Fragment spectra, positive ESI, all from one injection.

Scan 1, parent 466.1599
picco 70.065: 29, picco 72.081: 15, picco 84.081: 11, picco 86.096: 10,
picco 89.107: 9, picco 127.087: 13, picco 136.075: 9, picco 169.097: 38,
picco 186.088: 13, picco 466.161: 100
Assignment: Formula candidates: C24H24N3O7+ 0.22. Low-mass fragments fit 89.107 C4H13N2+, 86.096 C5H12N+, 84.081 C5H10N+, 72.081 C4H10N+, 70.065 C4H8N+. Commonly read as 86.096 (leucine or isoleucine immonium), 84.081 (lysine or pipecolate immonium), 70.065 (proline immonium), though other structures fit. RT = 78 s

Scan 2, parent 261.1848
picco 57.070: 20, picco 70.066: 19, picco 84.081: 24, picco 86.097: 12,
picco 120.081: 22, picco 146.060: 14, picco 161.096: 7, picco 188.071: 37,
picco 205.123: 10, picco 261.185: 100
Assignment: Neutral losses: C4H8 to 205.123. Low-mass fragments fit 86.097 C5H12N+, 84.081 C5H10N+, 70.066 C4H8N+, 57.070 C4H9+. Commonly read as 86.097 (leucine or isoleucine immonium), 84.081 (lysine or pipecolate immonium), 70.066 (proline immonium), though other structures fit. RT = 80 s

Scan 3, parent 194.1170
picco 58.066: 17 C3H8N+, picco 84.081: 6 C5H10N+, picco 107.049: 4 C7H7O+ (C4H9NO lost), picco 113.963: 5,
picco 128.107: 4 C7H14NO+ (C4H2O lost), picco 135.044: 51 C8H7O2+ (C3H9N lost), picco 136.047: 6, picco 148.039: 7,
picco 161.012: 8, picco 194.117: 100 precursor
Assignment: Likely formula C11H15NO2 ([M+H]+, ion C11H16NO2+). RT = 92 s

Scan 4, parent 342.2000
picco 70.065: 18 C4H8N+, picco 84.081: 52 C5H10N+, picco 110.071: 100 C5H8N3+, picco 156.077: 51 C6H10N3O2+,
picco 178.072: 56 C6H12NO5+, picco 187.039: 43 C11H7O3+, picco 214.127: 22, picco 296.103: 46,
picco 296.196: 25 C15H26N3O3+ (CH2O2 lost), picco 342.203: 77 precursor
Assignment: Tentative composition C16H28N3O5+. RT = 84 s

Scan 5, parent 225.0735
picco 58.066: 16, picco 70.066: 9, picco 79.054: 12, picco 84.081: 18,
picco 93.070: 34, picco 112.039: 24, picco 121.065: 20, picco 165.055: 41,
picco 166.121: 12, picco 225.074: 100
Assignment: Low-mass fragments fit 93.070 C7H9+, 79.054 C6H7+, 70.066 C4H8N+, 58.066 C3H8N+. Commonly read as 70.066 (proline immonium), though other structures fit. RT = 98 s

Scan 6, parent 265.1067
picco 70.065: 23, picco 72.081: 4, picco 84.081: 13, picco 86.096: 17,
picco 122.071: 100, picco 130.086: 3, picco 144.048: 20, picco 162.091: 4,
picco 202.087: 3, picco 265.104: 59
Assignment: Low-mass fragments fit 86.096 C5H12N+, 84.081 C5H10N+, 70.065 C4H8N+. Commonly read as 86.096 (leucine or isoleucine immonium), 70.065 (proline immonium), though other structures fit. RT = 76 s

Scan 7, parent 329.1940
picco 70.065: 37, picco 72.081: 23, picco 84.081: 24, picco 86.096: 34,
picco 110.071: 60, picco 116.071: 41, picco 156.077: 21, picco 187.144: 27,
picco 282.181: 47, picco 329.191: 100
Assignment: Low-mass fragments fit 116.071 C5H10NO2+, 86.096 C5H12N+, 84.081 C5H10N+, 72.081 C4H10N+, 70.065 C4H8N+. Commonly read as 86.096 (leucine or isoleucine immonium), 84.081 (lysine or pipecolate immonium), 70.065 (proline immonium), though other structures fit. RT = 87 s

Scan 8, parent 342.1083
picco 84.081: 36 C5H10N+, picco 86.096: 20, picco 95.060: 21 C5H7N2+, picco 110.071: 100 C5H8N3+,
picco 156.077: 46 C6H10N3O2+, picco 178.072: 33, picco 187.039: 39 C11H7O3+, picco 296.103: 60 C16H14N3O3+ (CH2O2 lost),
picco 296.195: 28, picco 342.109: 82 precursor
Assignment: Likely formula C17H15N3O5 ([M+H]+, ion C17H16N3O5+). RT = 84 s

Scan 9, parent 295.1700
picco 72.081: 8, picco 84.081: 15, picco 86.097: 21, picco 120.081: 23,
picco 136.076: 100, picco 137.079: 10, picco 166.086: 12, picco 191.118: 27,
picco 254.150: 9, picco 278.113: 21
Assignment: Low-mass fragments fit 120.081 C8H10N+, 86.097 C5H12N+, 84.081 C5H10N+, 72.081 C4H10N+. Commonly read as 120.081 (phenylalanine immonium), 86.097 (leucine or isoleucine immonium), 84.081 (lysine or pipecolate immonium), though other structures fit. RT = 83 s

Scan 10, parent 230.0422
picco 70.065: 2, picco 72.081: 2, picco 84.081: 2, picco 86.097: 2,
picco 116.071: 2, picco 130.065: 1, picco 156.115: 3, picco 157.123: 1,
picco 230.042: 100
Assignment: Composition C10H9NNaO4+; not identified further. This ion alone may not settle the call. RT = 91 s

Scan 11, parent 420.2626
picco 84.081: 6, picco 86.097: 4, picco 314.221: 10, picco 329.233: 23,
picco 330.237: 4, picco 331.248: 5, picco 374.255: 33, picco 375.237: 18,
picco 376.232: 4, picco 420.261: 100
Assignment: Low-mass fragments fit 86.097 C5H12N+, 84.081 C5H10N+. Commonly read as 84.081 (lysine or pipecolate immonium), though other structures fit. RT = 92 s

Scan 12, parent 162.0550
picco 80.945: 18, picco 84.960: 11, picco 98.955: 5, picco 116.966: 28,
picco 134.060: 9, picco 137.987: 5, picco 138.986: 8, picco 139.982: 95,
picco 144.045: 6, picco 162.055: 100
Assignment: Tentative composition C9H8NO2+. Possibly formed in the source. Some main peaks are unassigned, so the spectrum may be mixed. RT = 88 s

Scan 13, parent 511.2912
picco 58.066: 9 C3H8N+, picco 70.065: 18 C4H8N+, picco 84.081: 25 C5H10N+, picco 86.097: 10 C5H12N+,
picco 112.112: 90 C7H14N+, picco 129.138: 69 C7H17N2+, picco 366.135: 8 C21H20NO5+, picco 437.208: 16 C25H29N2O5+ (C3H10N2 lost),
picco 494.266: 15 C28H36N3O5+ (NH3 lost), picco 511.292: 100 precursor
Assignment: Tentative composition C28H39N4O5+. This ion alone may not settle the call. RT = 90 s

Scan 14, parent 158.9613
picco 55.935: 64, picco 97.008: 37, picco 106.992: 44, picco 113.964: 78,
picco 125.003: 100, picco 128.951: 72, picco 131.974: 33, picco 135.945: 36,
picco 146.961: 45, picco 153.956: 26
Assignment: Reads as inorganic or metal-containing ion. RT = 82 s

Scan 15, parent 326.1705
picco 71.086: 4, picco 95.060: 3, picco 99.080: 2, picco 110.071: 9 C5H8N3+,
picco 253.155: 4 C13H21N2O3+ (C2H3NO2 lost), picco 262.155: 7 C14H20N3O2+ (CH2O2 + H2O lost), picco 265.154: 6 C14H21N2O3+ (CH3NO2 lost), picco 280.165: 100 C14H22N3O3+ (CH2O2 lost),
picco 281.170: 16, picco 326.171: 81 precursor
Assignment: Likely formula C15H23N3O5 ([M+H]+, ion C15H24N3O5+). Likely class: Carboxylic acids and derivatives. RT = 98 s.
Candidates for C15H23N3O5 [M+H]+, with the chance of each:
- 0.20 O=C(O)CCCCCCCC(=O)NC(Cc1cnc[nH]1)C(=O)O (in silico)
- 0.80 other

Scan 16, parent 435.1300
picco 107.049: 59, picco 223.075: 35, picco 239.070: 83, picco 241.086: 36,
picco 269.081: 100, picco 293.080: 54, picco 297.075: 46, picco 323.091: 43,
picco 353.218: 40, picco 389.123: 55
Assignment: Formula candidates: C22H19N4O6+ 0.15. Neutral losses: CH2O2 to 389.123. RT = 98 s

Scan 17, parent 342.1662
picco 70.065: 4, picco 73.029: 4 C3H5O2+, picco 84.081: 4, picco 110.071: 73 C5H8N3+,
picco 111.075: 3, picco 143.107: 5 C8H15O2+, picco 156.077: 100 C6H10N3O2+, picco 157.081: 6,
picco 178.072: 45 C6H12NO5+, picco 342.165: 8 precursor
Assignment: Tentative composition C15H24N3O6+. This spectrum alone may not be enough to confirm it. RT = 77 s.
Candidates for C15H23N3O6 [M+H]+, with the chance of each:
- 0.38 Pro-Glu-Pro, O=C(O)CCC(NC(=O)C1CCCN1)C(=O)N1CCCC1C(=O)O
- 0.62 other

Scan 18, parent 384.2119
picco 70.065: 13 C4H8N+, picco 84.081: 12 C5H10N+, picco 86.096: 10 C5H12N+, picco 110.071: 23 C5H8N3+,
picco 116.071: 6 C5H10NO2+, picco 156.077: 7 C6H10N3O2+, picco 184.073: 8, picco 293.185: 7 C16H25N2O3+ (C2H5NO3 lost),
picco 338.207: 32 C17H28N3O4+ (CH2O2 lost), picco 384.213: 100 precursor
Assignment: Likely formula C18H29N3O6 ([M+H]+, ion C18H30N3O6+). RT = 95 s.
Candidates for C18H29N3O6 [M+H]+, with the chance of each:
- 0.19 CCCNC(=O)C1OC1C(=O)NC(C(=O)N1CCCC1C(=O)O)C(C)CC
- 0.81 other

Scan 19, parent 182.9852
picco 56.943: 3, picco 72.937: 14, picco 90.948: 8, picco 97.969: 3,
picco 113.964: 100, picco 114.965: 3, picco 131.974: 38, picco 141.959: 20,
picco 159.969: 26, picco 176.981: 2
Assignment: Reads as inorganic or metal-containing ion. RT = 82 s

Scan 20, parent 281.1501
picco 70.066: 8 C4H8N+, picco 72.081: 9 C4H10N+, picco 84.081: 12 C5H10N+, picco 86.097: 10 C5H12N+,
picco 110.071: 2, picco 120.081: 2 C8H10N+, picco 130.086: 2 C6H12NO2+, picco 136.075: 2 C8H10NO+,
picco 147.092: 33 C9H11N2+, picco 281.149: 100 precursor
Assignment: Likely formula C14H20N2O4 ([M+H]+, ion C14H21N2O4+). RT = 79 s

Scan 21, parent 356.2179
picco 83.061: 2, picco 95.060: 6 C5H7N2+, picco 110.071: 46 C5H8N3+, picco 111.075: 2,
picco 112.087: 5 C5H10N3+, picco 156.077: 21 C6H10N3O2+, picco 310.212: 23 C16H28N3O3+ (CH2O2 lost), picco 311.217: 4,
picco 312.228: 2 C16H30N3O3+ (CO2 lost), picco 356.218: 100 precursor
Assignment: Likely formula C17H29N3O5 ([M+H]+, ion C17H30N3O5+). RT = 97 s

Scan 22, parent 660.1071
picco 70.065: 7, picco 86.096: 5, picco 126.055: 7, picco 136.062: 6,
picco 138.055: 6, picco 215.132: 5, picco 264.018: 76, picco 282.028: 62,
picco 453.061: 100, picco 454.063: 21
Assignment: Low-mass fragments fit 86.096 C5H12N+, 70.065 C4H8N+. RT = 94 s

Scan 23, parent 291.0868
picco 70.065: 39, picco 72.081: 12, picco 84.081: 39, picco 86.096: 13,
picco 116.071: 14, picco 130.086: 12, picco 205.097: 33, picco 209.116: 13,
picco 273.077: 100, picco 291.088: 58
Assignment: Formula candidates: C13H17ClN2NaO2+ 0.10. Neutral losses: H2O to 273.077. Low-mass fragments fit 116.071 C5H10NO2+, 86.096 C5H12N+, 84.081 C5H10N+, 72.081 C4H10N+, 70.065 C4H8N+. Commonly read as 84.081 (lysine or pipecolate immonium), 70.065 (proline immonium), though other structures fit. RT = 77 s

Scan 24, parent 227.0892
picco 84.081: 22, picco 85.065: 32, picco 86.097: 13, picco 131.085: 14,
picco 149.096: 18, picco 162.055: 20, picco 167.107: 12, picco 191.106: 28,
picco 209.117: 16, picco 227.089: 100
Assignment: Low-mass fragments fit 84.081 C5H10N+. Commonly read as 84.081 (lysine or pipecolate immonium), though other structures fit. RT = 88 s

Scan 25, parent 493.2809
picco 84.081: 10 C5H10N+, picco 98.096: 10 C6H12N+, picco 112.112: 28 C7H14N+, picco 129.139: 22 C7H17N2+,
picco 155.118: 18 C8H15N2O+, picco 198.160: 8 C10H20N3O+, picco 251.070: 9 C16H11O3+, picco 265.086: 11 C17H13O3+,
picco 464.255: 9 C27H34N3O4+ (CH3N lost), picco 493.281: 100 precursor
Assignment: Tentatively O=C1C2c3cc(ccc3OC2c2ccc(O)cc2)C2CC(O)=NCCCN1CCCCNCCCN2 or a related isomer (C28H36N4O4, [M+H]+). RT = 80 s.
Candidates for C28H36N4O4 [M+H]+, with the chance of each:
- 0.42 O=C1C2c3cc(ccc3OC2c2ccc(O)cc2)C2CC(O)=NCCCN1CCCCNCCCN2
- 0.13 O=C1CC2NCCCNCCCCN(CCCN1)C(=O)C1c3c(cccc32)OC1c1ccc(O)cc1
- 0.06 O=C1CC2NCCCNCCCCN(CCCN1)C(=O)C=Cc1ccc(O)c(c1)Oc1ccc2cc1
- 0.39 other

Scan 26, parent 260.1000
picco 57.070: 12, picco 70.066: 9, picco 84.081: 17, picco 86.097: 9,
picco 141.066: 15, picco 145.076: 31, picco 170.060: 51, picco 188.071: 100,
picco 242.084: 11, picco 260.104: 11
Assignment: Low-mass fragments fit 86.097 C5H12N+, 84.081 C5H10N+, 70.066 C4H8N+, 57.070 C4H9+. Commonly read as 84.081 (lysine or pipecolate immonium), though other structures fit. RT = 87 s

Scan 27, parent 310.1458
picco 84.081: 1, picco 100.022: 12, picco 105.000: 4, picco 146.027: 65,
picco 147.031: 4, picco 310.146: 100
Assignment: Formula candidates: C16H24NO3S+ 0.89. If right, neutral C16H23NO3S, [M+H]+. Assuming C16H24NO3S+: fragment formulas: 146.027 C5H8NO2S+, 105.000 C3H5O2S+, 100.022 C4H6NS+. RT = 97 s

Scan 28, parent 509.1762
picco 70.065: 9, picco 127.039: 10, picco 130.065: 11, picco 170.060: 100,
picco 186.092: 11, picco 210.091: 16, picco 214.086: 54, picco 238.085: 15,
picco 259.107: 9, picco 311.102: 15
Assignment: Formula candidates: C23H29N2O11+ 0.14. Low-mass fragments fit 130.065 C9H8N+, 70.065 C4H8N+. RT = 78 s

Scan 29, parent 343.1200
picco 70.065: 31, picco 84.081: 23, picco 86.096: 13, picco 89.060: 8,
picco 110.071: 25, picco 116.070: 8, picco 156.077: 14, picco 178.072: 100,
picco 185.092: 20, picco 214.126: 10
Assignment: Low-mass fragments fit 116.070 C5H10NO2+, 89.060 C4H9O2+, 86.096 C5H12N+, 84.081 C5H10N+, 70.065 C4H8N+. Commonly read as 84.081 (lysine or pipecolate immonium), 70.065 (proline immonium), though other structures fit. RT = 82 s

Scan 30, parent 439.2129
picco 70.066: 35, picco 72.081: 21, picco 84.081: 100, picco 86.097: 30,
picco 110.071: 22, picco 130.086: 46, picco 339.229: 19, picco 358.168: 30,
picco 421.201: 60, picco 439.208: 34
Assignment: Neutral losses: H2O to 421.201. Low-mass fragments fit 86.097 C5H12N+, 84.081 C5H10N+, 72.081 C4H10N+, 70.066 C4H8N+. Commonly read as 86.097 (leucine or isoleucine immonium), 84.081 (lysine or pipecolate immonium), 70.066 (proline immonium), though other structures fit. RT = 86 s

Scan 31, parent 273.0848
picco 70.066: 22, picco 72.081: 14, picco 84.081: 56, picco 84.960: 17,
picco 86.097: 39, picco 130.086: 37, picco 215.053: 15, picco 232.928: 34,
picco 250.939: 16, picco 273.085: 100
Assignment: Low-mass fragments fit 86.097 C5H12N+, 84.081 C5H10N+, 72.081 C4H10N+, 70.066 C4H8N+. Commonly read as 86.097 (leucine or isoleucine immonium), 84.081 (lysine or pipecolate immonium), 70.066 (proline immonium), though other structures fit. RT = 83 s

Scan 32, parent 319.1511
picco 231.076: 10 C12H11N2O3+ (C2H8N4 lost), picco 233.140: 7 C12H17N4O+ (C2H2N2O2 lost), picco 259.119: 23 C13H15N4O2+ (CH4N2O lost), picco 260.124: 3,
picco 277.129: 100 C13H17N4O3+ (CH2N2 lost), picco 278.132: 18, picco 284.114: 5 C14H14N5O2+ (H2O + NH3 lost), picco 302.124: 54 C14H16N5O3+ (NH3 lost),
picco 303.127: 10, picco 319.151: 76 precursor
Assignment: Tentative composition C14H19N6O3+. RT = 93 s

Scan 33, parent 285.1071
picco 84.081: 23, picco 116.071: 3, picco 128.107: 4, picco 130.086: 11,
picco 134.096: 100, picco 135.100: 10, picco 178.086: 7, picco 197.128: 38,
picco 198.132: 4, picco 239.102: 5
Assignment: Formula candidates: C12H17N2O6+ 0.86. If right, neutral C12H16N2O6, [M+H]+. Assuming C12H17N2O6+: fragments: 239.102 C11H15N2O4+, 197.128 C10H17N2O2+, 178.086 C10H12NO2+, 134.096 C9H12N+, 130.086 C6H12NO2+, 128.107 C7H14NO+, 84.081 C5H10N+. RT = 97 s

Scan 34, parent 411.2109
picco 70.065: 23 C4H8N+, picco 84.081: 26 C5H10N+, picco 86.096: 19 C5H12N+, picco 110.072: 17,
picco 116.071: 12 C5H10NO2+, picco 150.053: 19 C6H9NNaO2+, picco 169.094: 23 C6H14N2NaO2+, picco 265.104: 100,
picco 266.108: 14, picco 411.210: 20 precursor
Assignment: Likely formula C18H32N2O7 ([M+Na]+, ion C18H32N2NaO7+). Likely class: Carboxylic acids and derivatives. This ion alone may not settle the call. RT = 97 s

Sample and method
Source: Mus musculus
Instrument: Q Exactive
Preparation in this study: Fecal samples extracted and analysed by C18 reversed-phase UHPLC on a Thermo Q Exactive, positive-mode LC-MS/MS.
Sample: strain: C57BL/6N; medium: regular chow diet; time: before sleep disruption; material: feces; latitude and longitude as deposited: 42.06 N, 87.67 W; method: C18 RP UHPLC, Q Exactive, positive mode; treatment: sleep disruption
Dataset: ONR MouseStudy
Repository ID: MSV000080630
